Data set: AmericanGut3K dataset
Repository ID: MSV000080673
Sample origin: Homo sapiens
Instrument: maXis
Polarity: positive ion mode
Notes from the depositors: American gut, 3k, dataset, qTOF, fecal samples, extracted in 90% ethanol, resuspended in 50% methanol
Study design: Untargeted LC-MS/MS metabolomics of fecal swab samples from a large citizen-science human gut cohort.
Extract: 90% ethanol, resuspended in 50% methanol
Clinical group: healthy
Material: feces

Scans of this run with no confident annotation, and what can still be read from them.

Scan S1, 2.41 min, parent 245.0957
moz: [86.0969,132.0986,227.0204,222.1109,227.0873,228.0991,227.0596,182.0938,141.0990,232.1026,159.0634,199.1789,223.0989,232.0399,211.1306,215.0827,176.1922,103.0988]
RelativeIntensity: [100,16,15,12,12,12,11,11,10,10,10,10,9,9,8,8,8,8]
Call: C10H17N2O3S+; most likely C10H16N2O3S as [M+H]+. No structure assigned. Class: Carboxylic acids and derivatives.
Annotated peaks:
  227.0596 = C10H13NO3S+•
  182.0938 = C10H14O3+•
  86.0969 = C5H12N+

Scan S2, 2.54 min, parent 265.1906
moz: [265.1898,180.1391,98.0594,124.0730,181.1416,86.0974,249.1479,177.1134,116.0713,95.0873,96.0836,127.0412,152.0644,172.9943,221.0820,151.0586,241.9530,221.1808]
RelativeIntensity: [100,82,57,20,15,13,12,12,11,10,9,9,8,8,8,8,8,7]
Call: Tentative composition C15H25N2O2+.
Annotated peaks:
  265.1898 = precursor
  180.1391 = C11H18NO+ loss of C4H7NO
  127.0412 = C9H5N+•
  116.0713 = C5H10NO2+
  98.0594 = C5H8NO+

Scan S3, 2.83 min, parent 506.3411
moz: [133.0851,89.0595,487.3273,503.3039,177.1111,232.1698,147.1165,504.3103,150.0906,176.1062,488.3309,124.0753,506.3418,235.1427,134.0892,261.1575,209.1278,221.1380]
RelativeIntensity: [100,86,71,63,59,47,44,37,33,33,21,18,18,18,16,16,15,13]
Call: Fragments with one fitting formula: 147.1165 C11H15+, 89.0595 C4H9O2+.

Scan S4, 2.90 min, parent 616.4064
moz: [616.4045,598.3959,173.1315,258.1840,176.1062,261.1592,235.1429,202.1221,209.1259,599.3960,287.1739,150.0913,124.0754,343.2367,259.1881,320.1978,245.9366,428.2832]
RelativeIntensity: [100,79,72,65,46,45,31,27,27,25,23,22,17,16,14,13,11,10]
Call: Losses from the precursor: H2O to 598.3959. Fragments with one fitting formula: 173.1315 C13H17+, 150.0913 C9H12NO+.

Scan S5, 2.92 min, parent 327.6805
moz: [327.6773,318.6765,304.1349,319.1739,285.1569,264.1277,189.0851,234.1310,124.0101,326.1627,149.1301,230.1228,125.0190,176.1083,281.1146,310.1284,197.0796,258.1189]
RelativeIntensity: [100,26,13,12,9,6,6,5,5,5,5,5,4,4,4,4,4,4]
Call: No confident match or formula.

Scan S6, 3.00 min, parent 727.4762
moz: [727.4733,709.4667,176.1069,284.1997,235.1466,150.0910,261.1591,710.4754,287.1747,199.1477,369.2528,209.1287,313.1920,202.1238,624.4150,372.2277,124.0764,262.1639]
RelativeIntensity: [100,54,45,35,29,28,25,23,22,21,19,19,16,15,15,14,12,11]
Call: Losses from the precursor: H2O to 709.4667. Fragments with one fitting formula: 124.0764 C7H10NO+.

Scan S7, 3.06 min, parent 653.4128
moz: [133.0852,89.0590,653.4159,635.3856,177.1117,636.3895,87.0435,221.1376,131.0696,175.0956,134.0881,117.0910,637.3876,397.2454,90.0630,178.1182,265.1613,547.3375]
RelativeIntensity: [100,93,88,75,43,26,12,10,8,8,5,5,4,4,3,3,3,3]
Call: Fragments with one fitting formula: 89.0590 C4H9O2+, 87.0435 C4H7O2+.

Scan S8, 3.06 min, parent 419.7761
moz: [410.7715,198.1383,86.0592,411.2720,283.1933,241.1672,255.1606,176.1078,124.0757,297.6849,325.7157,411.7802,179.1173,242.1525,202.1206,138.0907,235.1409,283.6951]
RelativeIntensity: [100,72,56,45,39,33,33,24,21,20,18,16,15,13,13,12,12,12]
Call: Fragments with one fitting formula: 124.0757 C7H10NO+, 86.0592 C4H8NO+.

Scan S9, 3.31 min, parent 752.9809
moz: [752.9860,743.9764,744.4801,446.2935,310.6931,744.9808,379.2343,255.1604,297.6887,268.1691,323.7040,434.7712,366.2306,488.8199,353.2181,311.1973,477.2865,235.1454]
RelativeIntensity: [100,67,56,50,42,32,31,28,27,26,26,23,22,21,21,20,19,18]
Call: No confident match or formula.

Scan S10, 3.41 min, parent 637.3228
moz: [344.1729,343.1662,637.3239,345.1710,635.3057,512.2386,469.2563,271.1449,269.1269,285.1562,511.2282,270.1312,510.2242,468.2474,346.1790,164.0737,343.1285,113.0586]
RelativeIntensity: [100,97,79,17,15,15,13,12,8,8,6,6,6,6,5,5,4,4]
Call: C34H45N4O8+; most likely C17H22N2O4 as [2M+H]+. No structure assigned. Another ion of the same compound would help confirm this.
Annotated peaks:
  637.3239 = precursor
  512.2386 = C27H34N3O7+
  468.2474 = C26H34N3O5+
  343.1662 = C19H23N2O4+
  343.1285 = C18H19N2O5+
  285.1562 = C12H21N4O4+
  271.1449 = C16H19N2O2+
  269.1269 = C16H17N2O2+

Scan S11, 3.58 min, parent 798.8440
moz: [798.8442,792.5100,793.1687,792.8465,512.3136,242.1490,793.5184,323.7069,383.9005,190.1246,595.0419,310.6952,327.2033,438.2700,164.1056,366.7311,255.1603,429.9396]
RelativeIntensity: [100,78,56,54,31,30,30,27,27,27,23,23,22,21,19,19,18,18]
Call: No annotation.

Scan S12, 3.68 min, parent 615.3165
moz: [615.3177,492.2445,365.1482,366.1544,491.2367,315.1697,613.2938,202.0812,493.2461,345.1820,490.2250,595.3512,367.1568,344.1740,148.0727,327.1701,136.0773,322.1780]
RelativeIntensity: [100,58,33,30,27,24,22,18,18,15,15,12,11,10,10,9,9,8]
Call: Tentative composition C33H44N4NaO6+. Class: Tetrapyrroles and derivatives.
Candidates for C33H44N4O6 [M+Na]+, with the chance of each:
  Urobilinogen, CCC1=C(C)C(Cc2[nH]c(Cc3[nH]c(CC4NC(=O)C(C)=C4CC)c(C)c3CCC(=O)O)c(CCC(=O)O)c2C)NC1=O 0.47
  none of these 0.53
Annotated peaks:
  615.3177 = precursor
  492.2445 = C26H35N3NaO5+
  491.2367 = C28H36NaO6+
  202.0812 = C7H12N3O4+
  148.0727 = C7H11NNaO+

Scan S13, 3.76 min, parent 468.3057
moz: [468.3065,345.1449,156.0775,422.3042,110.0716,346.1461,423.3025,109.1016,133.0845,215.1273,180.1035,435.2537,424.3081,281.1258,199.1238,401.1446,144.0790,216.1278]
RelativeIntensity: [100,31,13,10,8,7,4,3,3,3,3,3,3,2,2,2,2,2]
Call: Tentative composition C24H42N3O6+. This scan alone may not settle the call.

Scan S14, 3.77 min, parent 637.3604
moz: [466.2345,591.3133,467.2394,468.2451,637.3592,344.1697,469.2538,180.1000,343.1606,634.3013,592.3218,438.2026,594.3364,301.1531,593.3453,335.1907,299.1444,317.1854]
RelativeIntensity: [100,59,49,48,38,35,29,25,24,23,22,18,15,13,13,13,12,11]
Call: Tentative composition C35H49N4O7+.
Annotated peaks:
  637.3592 = precursor
  594.3364 = C33H46N4O6+•
  593.3453 = C34H47N3O6+•
  591.3133 = C33H43N4O6+ loss of C2H6O
  469.2538 = C26H35N3O5+•
  466.2345 = C26H32N3O5+
  438.2026 = C24H28N3O5+
  344.1697 = C16H26NO7+
  343.1606 = C14H23N4O6+
  335.1907 = C13H27N4O6+
  317.1854 = C18H25N2O3+
  301.1531 = C17H21N2O3+
  180.1000 = C8H12N4O+•

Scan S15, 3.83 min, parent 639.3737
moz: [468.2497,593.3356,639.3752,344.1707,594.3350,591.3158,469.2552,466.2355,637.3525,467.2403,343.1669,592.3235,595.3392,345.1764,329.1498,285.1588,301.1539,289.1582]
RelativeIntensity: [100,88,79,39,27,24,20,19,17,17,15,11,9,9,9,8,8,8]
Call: C35H51N4O7+; most likely C35H50N4O7 as [M+H]+. No structure assigned. Class: Tetrapyrroles and derivatives.
Annotated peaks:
  639.3752 = precursor
  593.3356 = C33H45N4O6+ loss of C2H6O
  591.3158 = C33H43N4O6+ loss of C2H8O
  468.2497 = C26H34N3O5+
  467.2403 = C28H35O6+
  466.2355 = C26H32N3O5+
  344.1707 = C16H26NO7+
  329.1498 = C18H21N2O4+
  301.1539 = C17H21N2O3+
  289.1582 = C21H21O+
  285.1588 = C17H21N2O2+
